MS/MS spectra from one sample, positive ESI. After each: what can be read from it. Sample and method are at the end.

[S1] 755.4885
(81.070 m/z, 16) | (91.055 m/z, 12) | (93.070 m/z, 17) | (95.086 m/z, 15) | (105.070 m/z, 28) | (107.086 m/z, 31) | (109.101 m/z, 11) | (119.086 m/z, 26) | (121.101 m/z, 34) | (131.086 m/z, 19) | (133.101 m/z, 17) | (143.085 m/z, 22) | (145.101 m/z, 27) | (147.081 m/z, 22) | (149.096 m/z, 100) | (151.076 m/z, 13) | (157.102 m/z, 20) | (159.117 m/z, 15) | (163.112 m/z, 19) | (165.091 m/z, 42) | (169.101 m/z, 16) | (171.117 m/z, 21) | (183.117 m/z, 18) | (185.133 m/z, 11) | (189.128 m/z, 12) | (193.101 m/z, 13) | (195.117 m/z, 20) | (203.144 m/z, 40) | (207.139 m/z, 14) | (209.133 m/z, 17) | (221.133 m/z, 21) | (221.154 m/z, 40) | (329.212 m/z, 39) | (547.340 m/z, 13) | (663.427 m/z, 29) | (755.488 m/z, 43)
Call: Fragments with one fitting formula: 171.117 C13H15+, 169.101 C13H13+, 163.112 C11H15O+, 149.096 C10H13O+, 143.085 C11H11+, 131.086 C10H11+, 121.101 C9H13+, 119.086 C9H11+, 109.101 C8H13+, 107.086 C8H11+, 105.070 C8H9+, 95.086 C7H11+, 93.070 C7H9+, 91.055 C7H7+, 81.070 C6H9+. No confident formula. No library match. Observed at 784 s.

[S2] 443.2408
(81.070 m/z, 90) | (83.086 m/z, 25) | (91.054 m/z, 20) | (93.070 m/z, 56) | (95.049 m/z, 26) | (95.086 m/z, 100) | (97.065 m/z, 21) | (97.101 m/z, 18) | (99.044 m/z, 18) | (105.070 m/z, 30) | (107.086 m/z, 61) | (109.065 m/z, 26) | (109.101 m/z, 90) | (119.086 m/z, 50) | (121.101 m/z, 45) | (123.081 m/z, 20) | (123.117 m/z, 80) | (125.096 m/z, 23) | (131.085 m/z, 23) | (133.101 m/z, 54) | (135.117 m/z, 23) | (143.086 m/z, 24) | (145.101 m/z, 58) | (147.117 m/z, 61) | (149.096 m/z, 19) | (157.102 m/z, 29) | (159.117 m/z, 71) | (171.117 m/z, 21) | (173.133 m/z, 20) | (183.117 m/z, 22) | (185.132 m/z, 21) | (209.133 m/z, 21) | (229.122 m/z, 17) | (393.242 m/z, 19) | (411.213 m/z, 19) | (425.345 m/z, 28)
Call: Fragments with one fitting formula: 173.133 C13H17+, 171.117 C13H15+, 147.117 C11H15+, 143.086 C11H11+, 135.117 C10H15+, 131.085 C10H11+, 123.117 C9H15+, 123.081 C8H11O+, 121.101 C9H13+, 119.086 C9H11+, 109.101 C8H13+, 107.086 C8H11+, 105.070 C8H9+, 99.044 C5H7O2+, 97.101 C7H13+, 97.065 C6H9O+, 95.086 C7H11+, 93.070 C7H9+, 91.054 C7H7+, 83.086 C6H11+, 81.070 C6H9+. No confident formula. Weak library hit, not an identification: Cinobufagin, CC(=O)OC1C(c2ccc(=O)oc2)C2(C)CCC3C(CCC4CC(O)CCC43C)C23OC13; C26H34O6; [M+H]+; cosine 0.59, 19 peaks. Observed at 630 s.

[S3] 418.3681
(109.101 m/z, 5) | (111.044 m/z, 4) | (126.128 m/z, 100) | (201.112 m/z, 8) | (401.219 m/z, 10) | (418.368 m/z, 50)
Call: Fragments with one fitting formula: 126.128 C8H16N+, 109.101 C8H13+. No confident formula. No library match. Observed at 583 s.

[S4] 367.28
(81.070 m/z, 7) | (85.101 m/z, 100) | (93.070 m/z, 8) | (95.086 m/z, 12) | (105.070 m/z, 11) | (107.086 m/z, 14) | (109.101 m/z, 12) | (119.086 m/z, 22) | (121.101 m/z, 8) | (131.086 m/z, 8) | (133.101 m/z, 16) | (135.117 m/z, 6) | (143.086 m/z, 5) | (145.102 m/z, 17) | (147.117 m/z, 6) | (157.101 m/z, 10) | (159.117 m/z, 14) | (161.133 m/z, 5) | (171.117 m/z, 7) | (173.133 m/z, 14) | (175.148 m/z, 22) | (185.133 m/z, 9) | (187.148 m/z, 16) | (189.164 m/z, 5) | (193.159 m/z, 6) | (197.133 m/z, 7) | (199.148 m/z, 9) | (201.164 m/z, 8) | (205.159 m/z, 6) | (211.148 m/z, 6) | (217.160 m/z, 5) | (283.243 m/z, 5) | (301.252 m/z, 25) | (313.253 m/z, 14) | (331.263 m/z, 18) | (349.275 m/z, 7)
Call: Fragments with one fitting formula: 161.133 C12H17+, 147.117 C11H15+, 135.117 C10H15+, 131.086 C10H11+, 121.101 C9H13+, 119.086 C9H11+, 109.101 C8H13+, 107.086 C8H11+, 105.070 C8H9+, 95.086 C7H11+, 93.070 C7H9+, 85.101 C6H13+, 81.070 C6H9+. No confident formula. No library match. Observed at 613 s.

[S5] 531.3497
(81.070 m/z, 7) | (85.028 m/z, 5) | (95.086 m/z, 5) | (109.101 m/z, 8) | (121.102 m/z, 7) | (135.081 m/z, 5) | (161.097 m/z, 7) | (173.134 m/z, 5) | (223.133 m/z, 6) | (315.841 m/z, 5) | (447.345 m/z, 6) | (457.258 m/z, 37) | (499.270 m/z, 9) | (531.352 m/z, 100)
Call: Fragments with one fitting formula: 135.081 C9H11O+, 121.102 C9H13+, 109.101 C8H13+, 95.086 C7H11+, 85.028 C4H5O2+, 81.070 C6H9+. No confident formula. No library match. Observed at 637 s.

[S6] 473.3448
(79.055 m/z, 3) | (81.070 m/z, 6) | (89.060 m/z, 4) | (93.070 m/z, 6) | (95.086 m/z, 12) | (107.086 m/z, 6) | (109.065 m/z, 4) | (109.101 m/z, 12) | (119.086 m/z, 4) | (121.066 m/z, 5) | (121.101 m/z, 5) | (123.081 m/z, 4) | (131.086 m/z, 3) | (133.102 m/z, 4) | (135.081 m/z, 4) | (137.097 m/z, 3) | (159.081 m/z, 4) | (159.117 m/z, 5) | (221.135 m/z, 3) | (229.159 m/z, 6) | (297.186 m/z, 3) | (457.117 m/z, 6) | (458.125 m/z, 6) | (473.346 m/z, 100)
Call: Fragments with one fitting formula: 137.097 C9H13O+, 135.081 C9H11O+, 131.086 C10H11+, 123.081 C8H11O+, 121.101 C9H13+, 121.066 C8H9O+, 119.086 C9H11+, 109.101 C8H13+, 109.065 C7H9O+, 107.086 C8H11+, 95.086 C7H11+, 93.070 C7H9+, 89.060 C4H9O2+, 81.070 C6H9+, 79.055 C6H7+. No confident formula. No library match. Observed at 654 s.

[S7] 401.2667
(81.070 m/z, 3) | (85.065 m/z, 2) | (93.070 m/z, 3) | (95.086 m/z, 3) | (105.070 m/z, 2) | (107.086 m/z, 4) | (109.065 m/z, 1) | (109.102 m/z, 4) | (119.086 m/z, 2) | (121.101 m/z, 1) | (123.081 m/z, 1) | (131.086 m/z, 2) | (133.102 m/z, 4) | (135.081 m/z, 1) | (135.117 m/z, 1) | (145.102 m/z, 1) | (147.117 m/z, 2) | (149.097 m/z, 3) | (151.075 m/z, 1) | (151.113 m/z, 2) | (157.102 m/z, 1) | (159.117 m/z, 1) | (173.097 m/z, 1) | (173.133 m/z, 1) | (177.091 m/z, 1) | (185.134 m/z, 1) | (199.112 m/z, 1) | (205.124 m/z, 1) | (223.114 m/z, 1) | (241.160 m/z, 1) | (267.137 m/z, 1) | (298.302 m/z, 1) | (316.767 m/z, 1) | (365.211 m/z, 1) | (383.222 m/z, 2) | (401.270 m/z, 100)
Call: Fragments with one fitting formula: 173.133 C13H17+, 151.113 C10H15O+, 149.097 C10H13O+, 147.117 C11H15+, 135.117 C10H15+, 135.081 C9H11O+, 131.086 C10H11+, 123.081 C8H11O+, 121.101 C9H13+, 119.086 C9H11+, 109.102 C8H13+, 109.065 C7H9O+, 107.086 C8H11+, 105.070 C8H9+, 95.086 C7H11+, 93.070 C7H9+, 85.065 C5H9O+, 81.070 C6H9+. No confident formula. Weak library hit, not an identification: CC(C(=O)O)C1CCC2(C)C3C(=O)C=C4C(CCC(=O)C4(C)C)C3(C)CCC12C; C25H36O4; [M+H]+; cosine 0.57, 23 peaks. Observed at 615 s.

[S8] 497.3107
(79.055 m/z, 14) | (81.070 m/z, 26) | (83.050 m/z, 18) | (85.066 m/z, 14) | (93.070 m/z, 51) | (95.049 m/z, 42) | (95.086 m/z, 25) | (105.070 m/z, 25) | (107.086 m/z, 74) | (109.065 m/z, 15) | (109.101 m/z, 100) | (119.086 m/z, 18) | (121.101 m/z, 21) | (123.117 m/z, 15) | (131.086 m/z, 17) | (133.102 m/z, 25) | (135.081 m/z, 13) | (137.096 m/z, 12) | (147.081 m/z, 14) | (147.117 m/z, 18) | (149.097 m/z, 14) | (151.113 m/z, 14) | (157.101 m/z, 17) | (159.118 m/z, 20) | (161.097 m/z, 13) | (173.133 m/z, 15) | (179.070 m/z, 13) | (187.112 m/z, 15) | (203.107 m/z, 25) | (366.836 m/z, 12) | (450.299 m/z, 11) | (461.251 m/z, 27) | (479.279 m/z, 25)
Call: Fragments with one fitting formula: 173.133 C13H17+, 151.113 C10H15O+, 149.097 C10H13O+, 147.117 C11H15+, 135.081 C9H11O+, 131.086 C10H11+, 123.117 C9H15+, 121.101 C9H13+, 119.086 C9H11+, 109.101 C8H13+, 109.065 C7H9O+, 107.086 C8H11+, 105.070 C8H9+, 95.086 C7H11+, 93.070 C7H9+, 85.066 C5H9O+, 83.050 C5H7O+, 81.070 C6H9+, 79.055 C6H7+. No confident formula. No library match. Observed at 580 s.

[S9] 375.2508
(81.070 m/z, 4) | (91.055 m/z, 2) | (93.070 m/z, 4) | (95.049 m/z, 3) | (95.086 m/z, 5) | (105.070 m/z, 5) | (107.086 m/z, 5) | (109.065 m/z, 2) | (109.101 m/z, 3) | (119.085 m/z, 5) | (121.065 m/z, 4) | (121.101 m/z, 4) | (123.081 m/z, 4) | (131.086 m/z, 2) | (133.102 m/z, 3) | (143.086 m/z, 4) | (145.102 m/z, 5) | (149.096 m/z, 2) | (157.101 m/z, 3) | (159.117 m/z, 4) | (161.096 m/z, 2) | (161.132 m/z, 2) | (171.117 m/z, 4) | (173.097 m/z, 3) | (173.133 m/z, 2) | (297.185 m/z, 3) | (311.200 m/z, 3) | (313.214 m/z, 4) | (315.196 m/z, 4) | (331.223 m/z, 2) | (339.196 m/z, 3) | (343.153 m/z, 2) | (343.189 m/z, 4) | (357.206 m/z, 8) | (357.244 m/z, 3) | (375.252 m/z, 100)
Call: Fragments with one fitting formula: 173.133 C13H17+, 171.117 C13H15+, 161.132 C12H17+, 143.086 C11H11+, 131.086 C10H11+, 123.081 C8H11O+, 121.101 C9H13+, 121.065 C8H9O+, 119.085 C9H11+, 109.101 C8H13+, 107.086 C8H11+, 105.070 C8H9+, 95.086 C7H11+, 93.070 C7H9+, 91.055 C7H7+, 81.070 C6H9+. No confident formula. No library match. Observed at 591 s.

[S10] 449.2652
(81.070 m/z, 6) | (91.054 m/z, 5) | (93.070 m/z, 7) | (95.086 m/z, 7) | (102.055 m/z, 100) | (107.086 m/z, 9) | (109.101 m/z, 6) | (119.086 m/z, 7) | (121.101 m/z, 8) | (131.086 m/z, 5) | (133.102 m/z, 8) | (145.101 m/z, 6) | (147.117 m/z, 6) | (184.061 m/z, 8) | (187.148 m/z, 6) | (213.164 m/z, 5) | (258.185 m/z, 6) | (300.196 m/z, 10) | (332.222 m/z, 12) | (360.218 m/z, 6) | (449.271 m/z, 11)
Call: Fragments with one fitting formula: 147.117 C11H15+, 121.101 C9H13+, 119.086 C9H11+, 109.101 C8H13+, 107.086 C8H11+, 102.055 C4H8NO2+, 95.086 C7H11+, 93.070 C7H9+, 91.054 C7H7+, 81.070 C6H9+. No confident formula. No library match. Observed at 611 s.

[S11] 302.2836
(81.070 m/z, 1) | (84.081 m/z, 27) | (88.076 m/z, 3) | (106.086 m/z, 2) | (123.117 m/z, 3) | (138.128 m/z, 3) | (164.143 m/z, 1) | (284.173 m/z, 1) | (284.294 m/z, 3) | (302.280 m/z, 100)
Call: Fragments with one fitting formula: 138.128 C9H16N+, 123.117 C9H15+, 88.076 C4H10NO+, 84.081 C5H10N+, 81.070 C6H9+. No confident formula. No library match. Observed at 582 s.

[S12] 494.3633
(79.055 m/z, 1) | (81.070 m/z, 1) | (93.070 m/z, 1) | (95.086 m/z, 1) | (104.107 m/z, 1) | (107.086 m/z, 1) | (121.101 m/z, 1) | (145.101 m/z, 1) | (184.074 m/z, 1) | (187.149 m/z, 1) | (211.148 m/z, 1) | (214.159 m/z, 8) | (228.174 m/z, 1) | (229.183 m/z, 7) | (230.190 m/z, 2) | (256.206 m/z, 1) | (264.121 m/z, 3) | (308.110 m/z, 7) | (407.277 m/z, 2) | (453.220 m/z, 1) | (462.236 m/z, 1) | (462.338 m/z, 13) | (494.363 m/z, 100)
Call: Fragments with one fitting formula: 121.101 C9H13+, 107.086 C8H11+, 95.086 C7H11+, 93.070 C7H9+. No confident formula. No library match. Observed at 604 s.

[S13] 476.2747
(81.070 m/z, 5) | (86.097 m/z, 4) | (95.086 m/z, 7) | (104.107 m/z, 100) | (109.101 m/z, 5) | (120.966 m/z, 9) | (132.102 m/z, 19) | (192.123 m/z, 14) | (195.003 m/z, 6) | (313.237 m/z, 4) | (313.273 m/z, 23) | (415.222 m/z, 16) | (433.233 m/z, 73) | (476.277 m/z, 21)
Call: Fragments with one fitting formula: 132.102 C6H14NO2+, 109.101 C8H13+, 104.107 C5H14NO+, 95.086 C7H11+. No confident formula. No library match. Observed at 611 s.

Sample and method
Source given for the study: environmental samples
Instrument: Q Exactive
Study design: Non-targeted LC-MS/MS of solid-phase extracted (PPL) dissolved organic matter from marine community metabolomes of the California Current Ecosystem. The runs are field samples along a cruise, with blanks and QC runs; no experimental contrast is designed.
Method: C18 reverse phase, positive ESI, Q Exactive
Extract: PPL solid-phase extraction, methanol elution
Latitude and longitude as deposited: 34.85 N, 121.49 W
Material: seawater dissolved organic matter
Title: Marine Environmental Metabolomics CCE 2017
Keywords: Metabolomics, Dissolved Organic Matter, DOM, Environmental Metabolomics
